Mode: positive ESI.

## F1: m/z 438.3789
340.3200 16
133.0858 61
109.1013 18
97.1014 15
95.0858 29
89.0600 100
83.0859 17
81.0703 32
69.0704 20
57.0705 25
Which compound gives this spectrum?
Low-mass fragments fit 133.0858 C6H13O3+, 109.1013 C8H13+, 97.1014 C7H13+, 95.0858 C7H11+, 89.0600 C4H9O2+, 83.0859 C6H11+, 81.0703 C6H9+, 69.0704 C5H9+. No formula scored well. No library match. tR 62.3 min.

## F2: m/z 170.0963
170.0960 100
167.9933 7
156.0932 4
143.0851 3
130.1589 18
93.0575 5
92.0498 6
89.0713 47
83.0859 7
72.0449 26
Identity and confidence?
Ion formula C12H12N+; adduct and structure open. tR 62.3 min.

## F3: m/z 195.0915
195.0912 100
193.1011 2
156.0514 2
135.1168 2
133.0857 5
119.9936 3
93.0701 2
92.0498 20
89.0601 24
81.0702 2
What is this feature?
Best ion formula, uncertain: C13H11N2+. tR 62.3 min.

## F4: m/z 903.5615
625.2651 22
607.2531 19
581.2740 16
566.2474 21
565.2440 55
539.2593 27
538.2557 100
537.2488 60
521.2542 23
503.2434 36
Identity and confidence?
[M+H]+ of C55H74N4O7; a weak lead is C=Cc1c(C)c2cc3nc(c4c5nc(cc6[nH]c(cc1[nH]2)c(C)c6CC)C(C)=C5C(=O)OC4(O)C(=O)OC)C(CCC(=O)OCC=C(C)CCCC(C)CCCC(C)CCCC(C)C)C3C or something close to it. (p = 0.60). tR 62.3 min.
Peak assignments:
537.2488: C32H33N4O4+
538.2557: C29H36N3O7+
565.2440: C33H33N4O5+
625.2651: C35H37N4O7+
Possible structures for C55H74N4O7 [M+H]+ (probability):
C=Cc1c(C)c2cc3nc(c4c5nc(cc6[nH]c(cc1[nH]2)c(C)c6CC)C(C)=C5C(=O)OC4(O)C(=O)OC)C(CCC(=O)OCC=C(C)CCCC(C)CCCC(C)CCCC(C)C)C3C (60%)
something else (40%)

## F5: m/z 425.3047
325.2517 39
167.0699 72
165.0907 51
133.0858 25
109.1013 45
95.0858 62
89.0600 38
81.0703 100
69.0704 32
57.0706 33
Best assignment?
Ion C28H41O3+, likely [M+H]+ of C28H40O3; structure open. Likely class: Prenol lipids. (p = 0.89). tR 62.3 min.
Peak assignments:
57.0706: C4H9+
69.0704: C5H9+
81.0703: C6H9+
95.0858: C7H11+
109.1013: C8H13+
165.0907: C10H13O2+
167.0699: C9H11O3+
Possible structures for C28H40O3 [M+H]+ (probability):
COC1=CC(=O)C(C)=C(CC=C(C)CCC=C(C)CCC=C(C)CCC=C(C)C)C1=O (45%)
COC1=CC(=O)C(CC=C(C)CCC=C(C)CCC=C(C)CCC=C(C)C)=C(C)C1=O (in silico) (3%)
something else (52%)

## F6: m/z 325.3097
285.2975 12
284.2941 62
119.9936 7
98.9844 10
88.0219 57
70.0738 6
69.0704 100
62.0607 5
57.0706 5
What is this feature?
Ion C21H41O2+, likely [M+H]+ of C21H40O2; structure open. Much of the strong signal is not assigned to this ion. tR 62.4 min.

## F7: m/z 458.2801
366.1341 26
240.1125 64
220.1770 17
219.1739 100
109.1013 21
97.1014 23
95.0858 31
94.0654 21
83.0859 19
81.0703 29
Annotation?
Low-mass fragments fit 109.1013 C8H13+, 97.1014 C7H13+, 95.0858 C7H11+, 94.0654 C6H8N+, 83.0859 C6H11+, 81.0703 C6H9+. No formula scored well. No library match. tR 62.4 min.

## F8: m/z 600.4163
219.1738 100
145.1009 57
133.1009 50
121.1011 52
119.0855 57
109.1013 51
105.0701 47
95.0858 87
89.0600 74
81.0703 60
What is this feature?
Low-mass fragments fit 145.1009 C11H13+, 133.1009 C10H13+, 121.1011 C9H13+, 119.0855 C9H11+, 109.1013 C8H13+, 105.0701 C8H9+, 95.0858 C7H11+, 89.0600 C4H9O2+, 81.0703 C6H9+. No formula scored well. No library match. tR 62.4 min.

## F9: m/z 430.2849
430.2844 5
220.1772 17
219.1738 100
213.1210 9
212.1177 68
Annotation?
Best ion formula, uncertain: C28H36N3O+. (p = 0.63). tR 62.4 min.
Peak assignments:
212.1177: C13H14N3+
219.1738: C15H23O+
430.2844: C28H36N3O+ (precursor)
Possible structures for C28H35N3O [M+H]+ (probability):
CC(C)(C)c1cc(CNC(=Nc2ccccc2)Nc2ccccc2)cc(C(C)(C)C)c1O (in silico) (13%)
something else (87%)

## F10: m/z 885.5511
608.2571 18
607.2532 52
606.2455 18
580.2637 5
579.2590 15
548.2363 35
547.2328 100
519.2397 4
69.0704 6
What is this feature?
Best ion formula, uncertain: C55H73N4O6+. tR 62.4 min.

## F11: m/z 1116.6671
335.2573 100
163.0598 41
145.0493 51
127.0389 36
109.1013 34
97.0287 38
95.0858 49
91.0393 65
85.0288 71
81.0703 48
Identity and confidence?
Low-mass fragments fit 127.0389 C6H7O3+, 109.1013 C8H13+, 97.0287 C5H5O2+, 95.0858 C7H11+, 91.0393 C3H7O3+, 85.0288 C4H5O2+, 81.0703 C6H9+. No formula scored well. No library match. tR 62.4 min.

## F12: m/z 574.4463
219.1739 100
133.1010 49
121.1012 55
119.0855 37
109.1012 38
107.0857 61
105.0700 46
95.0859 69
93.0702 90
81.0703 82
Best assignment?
Ion C35H60NO5+, likely [M+NH4]+ of C35H56O5; structure open. (p = 0.78). tR 62.4 min.
Peak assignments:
81.0703: C6H9+
93.0702: C7H9+
95.0859: C7H11+
105.0700: C8H9+
107.0857: C8H11+
109.1012: C8H13+
119.0855: C9H11+
121.1012: C9H13+
133.1010: C10H13+
219.1739: C15H23O+

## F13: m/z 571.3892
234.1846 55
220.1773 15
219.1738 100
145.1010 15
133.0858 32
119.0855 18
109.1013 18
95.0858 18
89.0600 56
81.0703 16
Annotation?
Low-mass fragments fit 145.1010 C11H13+, 133.0858 C6H13O3+, 119.0855 C9H11+, 109.1013 C8H13+, 95.0858 C7H11+, 89.0600 C4H9O2+, 81.0703 C6H9+. No formula scored well. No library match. tR 62.4 min.

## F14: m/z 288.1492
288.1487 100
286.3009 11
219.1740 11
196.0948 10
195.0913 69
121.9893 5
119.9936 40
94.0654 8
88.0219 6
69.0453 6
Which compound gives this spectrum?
[M+H]+ of C19H17N3; a weak lead is Triphenylguanidine, c1ccc(N=C(Nc2ccccc2)Nc2ccccc2)cc1 or something close to it. (p = 0.57). tR 62.4 min.
Peak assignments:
69.0453: C3H5N2+
94.0654: C6H8N+
195.0913: C13H11N2+
288.1487: C19H18N3+ (precursor)
Possible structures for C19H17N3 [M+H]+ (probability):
Triphenylguanidine, c1ccc(N=C(Nc2ccccc2)Nc2ccccc2)cc1 (47%)
C.I. Basic Red 9, N=C1C=CC(=C(c2ccc(N)cc2)c2ccc(N)cc2)C=C1 (3%)
something else (50%)

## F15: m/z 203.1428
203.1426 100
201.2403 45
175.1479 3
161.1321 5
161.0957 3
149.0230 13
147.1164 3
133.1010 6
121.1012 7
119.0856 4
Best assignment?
Best ion formula, uncertain: C14H19O+. tR 62.4 min.

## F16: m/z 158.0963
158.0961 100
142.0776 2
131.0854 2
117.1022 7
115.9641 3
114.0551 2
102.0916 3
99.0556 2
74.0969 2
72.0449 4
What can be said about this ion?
Best ion formula, uncertain: C11H12N+. This spectrum alone may not be enough to confirm it. tR 62.4 min.

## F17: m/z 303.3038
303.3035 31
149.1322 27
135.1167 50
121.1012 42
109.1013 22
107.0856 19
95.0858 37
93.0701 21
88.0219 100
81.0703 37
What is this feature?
Ion formula C22H39+; adduct and structure open. (p = 0.98). tR 62.4 min.
Peak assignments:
81.0703: C6H9+
93.0701: C7H9+
95.0858: C7H11+
107.0856: C8H11+
109.1013: C8H13+
121.1012: C9H13+
135.1167: C10H15+
149.1322: C11H17+
303.3035: C22H39+ (precursor)
Possible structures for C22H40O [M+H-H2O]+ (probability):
2-ethyl-3-[(2Z,5Z)-octadeca-2,5-dienyl]oxirane, CCCCCCCCCCCCC=CCC=CCC1OC1CC (5%)
CCC=CCC=CCC=CC(O)CCCCCCCCCCC (in silico) (3%)
2-dodecyl-3-[(2Z,5Z)-octa-2,5-dienyl]oxirane, CCC=CCC=CCC1OC1CCCCCCCCCCCC (3%)
something else (89%)

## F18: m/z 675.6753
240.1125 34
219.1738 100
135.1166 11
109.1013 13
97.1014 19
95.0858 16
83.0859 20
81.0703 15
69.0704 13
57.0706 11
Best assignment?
A weak lead: FA 22:1 amide, C22H43NO, [2M+H]+. This ion alone may not settle the call. (p = 0.75). tR 62.4 min.
Peak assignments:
57.0706: C4H9+
69.0704: C5H9+
81.0703: C6H9+
83.0859: C6H11+
95.0858: C7H11+
97.1014: C7H13+
109.1013: C8H13+
135.1166: C10H15+
219.1738: C15H23O+

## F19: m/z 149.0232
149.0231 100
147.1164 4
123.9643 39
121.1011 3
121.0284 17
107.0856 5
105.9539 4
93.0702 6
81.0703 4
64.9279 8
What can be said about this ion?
Best ion formula, uncertain: C8H5O3+. tR 62.5 min.

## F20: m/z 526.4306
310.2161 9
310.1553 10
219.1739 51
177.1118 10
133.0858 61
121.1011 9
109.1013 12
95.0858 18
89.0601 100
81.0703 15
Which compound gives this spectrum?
Best ion formula, uncertain: C27H60NO8+. This spectrum alone may not be enough to confirm it. (p = 0.63). tR 62.5 min.
Peak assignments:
81.0703: C6H9+
95.0858: C7H11+
109.1013: C8H13+
121.1011: C9H13+
219.1739: C15H23O+
Possible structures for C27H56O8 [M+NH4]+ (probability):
CCCCCCCCCCCCCOCCOCCOCCOCCOCCOCCOCCO (10%)
CC(C)CCCCCCCCCCOCCOCCOCCOCCOCCOCCOCCO (7%)
something else (83%)

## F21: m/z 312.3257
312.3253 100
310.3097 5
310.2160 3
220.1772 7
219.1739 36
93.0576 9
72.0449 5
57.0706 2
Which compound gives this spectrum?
Ion C20H42NO+, likely [M+H]+ of C20H41NO; structure open. tR 62.5 min.

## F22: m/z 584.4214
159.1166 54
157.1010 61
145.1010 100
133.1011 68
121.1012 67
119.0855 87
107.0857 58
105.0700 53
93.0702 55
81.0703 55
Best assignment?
Low-mass fragments fit 159.1166 C12H15+, 157.1010 C12H13+, 145.1010 C11H13+, 133.1011 C10H13+, 121.1012 C9H13+, 119.0855 C9H11+, 107.0857 C8H11+, 105.0700 C8H9+, 93.0702 C7H9+, 81.0703 C6H9+. No formula scored well. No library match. tR 62.5 min.

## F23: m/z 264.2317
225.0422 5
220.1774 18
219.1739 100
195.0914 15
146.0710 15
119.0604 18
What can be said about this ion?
Best ion formula, uncertain: C17H30NO+. (p = 0.75). tR 62.5 min.
Peak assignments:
219.1739: C15H23O+

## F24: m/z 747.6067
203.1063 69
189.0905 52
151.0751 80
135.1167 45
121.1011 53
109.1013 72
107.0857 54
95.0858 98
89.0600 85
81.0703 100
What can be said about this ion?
Low-mass fragments fit 135.1167 C10H15+, 121.1011 C9H13+, 109.1013 C8H13+, 107.0857 C8H11+, 95.0858 C7H11+, 89.0600 C4H9O2+, 81.0703 C6H9+. Ranked ion formulas (unconfirmed): C41H83N2O9+ (score 0.10, explains 95%). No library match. tR 62.5 min.

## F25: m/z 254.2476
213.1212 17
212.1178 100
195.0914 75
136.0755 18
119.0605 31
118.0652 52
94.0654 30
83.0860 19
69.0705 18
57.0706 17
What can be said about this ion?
Best ion formula, uncertain: C16H32NO+. This spectrum alone may not be enough to confirm it. Much of the strong signal is not assigned to this ion. tR 62.5 min.

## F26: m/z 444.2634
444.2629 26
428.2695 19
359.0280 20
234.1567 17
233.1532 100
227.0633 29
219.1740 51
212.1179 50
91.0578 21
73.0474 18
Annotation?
No formula scored well. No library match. tR 62.5 min.

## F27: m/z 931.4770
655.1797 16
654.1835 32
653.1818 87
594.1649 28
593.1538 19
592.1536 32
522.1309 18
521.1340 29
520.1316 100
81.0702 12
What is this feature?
Low-mass fragments fit 81.0702 C6H9+. No formula scored well. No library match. tR 62.5 min.

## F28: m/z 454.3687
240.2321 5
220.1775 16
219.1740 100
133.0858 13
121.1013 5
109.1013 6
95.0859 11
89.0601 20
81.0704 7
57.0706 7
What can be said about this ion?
Best ion formula, uncertain: C30H48NO2+. (p = 0.51). tR 62.5 min.
Peak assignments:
57.0706: C4H9+
81.0704: C6H9+
95.0859: C7H11+
109.1013: C8H13+
121.1013: C9H13+
219.1740: C15H23O+
240.2321: C15H30NO+

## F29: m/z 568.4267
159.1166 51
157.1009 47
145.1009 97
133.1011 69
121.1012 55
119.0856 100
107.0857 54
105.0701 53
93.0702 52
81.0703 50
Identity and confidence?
Low-mass fragments fit 159.1166 C12H15+, 157.1009 C12H13+, 145.1009 C11H13+, 133.1011 C10H13+, 121.1012 C9H13+, 119.0856 C9H11+, 107.0857 C8H11+, 105.0701 C8H9+, 93.0702 C7H9+, 81.0703 C6H9+. No formula scored well. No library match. tR 62.5 min.

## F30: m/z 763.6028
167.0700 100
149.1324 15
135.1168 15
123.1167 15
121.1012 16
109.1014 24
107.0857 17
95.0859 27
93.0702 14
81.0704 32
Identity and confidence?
Low-mass fragments fit 149.1324 C11H17+, 135.1168 C10H15+, 123.1167 C9H15+, 121.1012 C9H13+, 109.1014 C8H13+, 107.0857 C8H11+, 95.0859 C7H11+, 93.0702 C7H9+, 81.0704 C6H9+. No formula scored well. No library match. tR 62.5 min.

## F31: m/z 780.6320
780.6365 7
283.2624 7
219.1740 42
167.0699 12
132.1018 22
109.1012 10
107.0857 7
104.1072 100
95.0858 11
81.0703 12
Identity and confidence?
Best ion formula, uncertain: C46H86NO8+. tR 62.5 min.
Peak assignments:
81.0703: C6H9+
95.0858: C7H11+
104.1072: C5H14NO+
107.0857: C8H11+
109.1012: C8H13+
132.1018: C6H14NO2+
167.0699: C9H11O3+
219.1740: C15H23O+
780.6365: C46H86NO8+ (precursor)

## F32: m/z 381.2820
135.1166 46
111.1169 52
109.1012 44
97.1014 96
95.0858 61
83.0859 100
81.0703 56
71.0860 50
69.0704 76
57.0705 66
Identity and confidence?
Low-mass fragments fit 135.1166 C10H15+, 111.1169 C8H15+, 109.1012 C8H13+, 97.1014 C7H13+, 95.0858 C7H11+, 83.0859 C6H11+, 81.0703 C6H9+, 71.0860 C5H11+, 69.0704 C5H9+. No formula scored well. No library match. tR 62.5 min.

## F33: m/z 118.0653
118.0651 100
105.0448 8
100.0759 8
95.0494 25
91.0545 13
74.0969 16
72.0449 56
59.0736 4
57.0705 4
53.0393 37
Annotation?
Ion formula C8H8N+; adduct and structure open. tR 62.5 min.

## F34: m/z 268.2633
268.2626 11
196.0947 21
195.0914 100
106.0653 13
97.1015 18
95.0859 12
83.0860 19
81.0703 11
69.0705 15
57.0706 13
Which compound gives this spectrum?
Ion formula C17H34NO+; adduct and structure open. tR 62.5 min.

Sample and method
Organism: Nelumbo nucifera
Mass spectrometer: Q Exactive
Study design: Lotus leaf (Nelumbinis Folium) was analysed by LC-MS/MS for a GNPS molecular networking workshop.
Material: leaf
Method: Q Exactive
Project: Workshop molecular network
Keywords: Lotus leaf (Nelumbinis Folium), GNPS
